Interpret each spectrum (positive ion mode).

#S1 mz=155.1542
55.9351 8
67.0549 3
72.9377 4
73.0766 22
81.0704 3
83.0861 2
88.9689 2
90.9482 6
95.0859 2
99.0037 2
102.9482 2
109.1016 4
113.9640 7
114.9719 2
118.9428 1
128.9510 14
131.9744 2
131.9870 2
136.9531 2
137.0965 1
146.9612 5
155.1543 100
Fragments: 109.1016 C8H13+, 81.0704 C6H9+, 73.0766 C3H9N2+, 67.0549 C5H7+. Tentative composition C9H19N2+. Retention 4.3 min.

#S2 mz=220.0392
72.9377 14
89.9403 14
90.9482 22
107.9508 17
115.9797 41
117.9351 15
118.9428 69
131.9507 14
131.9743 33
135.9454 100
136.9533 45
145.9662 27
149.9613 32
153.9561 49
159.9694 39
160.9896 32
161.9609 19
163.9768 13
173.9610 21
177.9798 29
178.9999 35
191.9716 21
Reads as inorganic or metal-containing ion. Retention 4.3 min.

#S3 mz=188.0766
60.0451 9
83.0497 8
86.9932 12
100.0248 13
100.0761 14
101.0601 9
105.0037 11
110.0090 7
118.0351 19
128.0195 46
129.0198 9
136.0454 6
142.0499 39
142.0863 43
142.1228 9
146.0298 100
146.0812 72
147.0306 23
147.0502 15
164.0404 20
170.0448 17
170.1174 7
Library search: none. Formula: undetermined. Neutral losses: C3H6 to 146.0298. By mass alone: 60.0451 C2H6NO+. Retention 4.3 min.

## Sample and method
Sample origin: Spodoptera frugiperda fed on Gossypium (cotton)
Acquired on: Q Exactive
Preparation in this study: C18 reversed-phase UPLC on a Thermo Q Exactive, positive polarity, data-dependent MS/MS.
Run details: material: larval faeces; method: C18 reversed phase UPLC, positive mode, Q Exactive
Project: Massive Cotton pos gutcontent faeces
Accession: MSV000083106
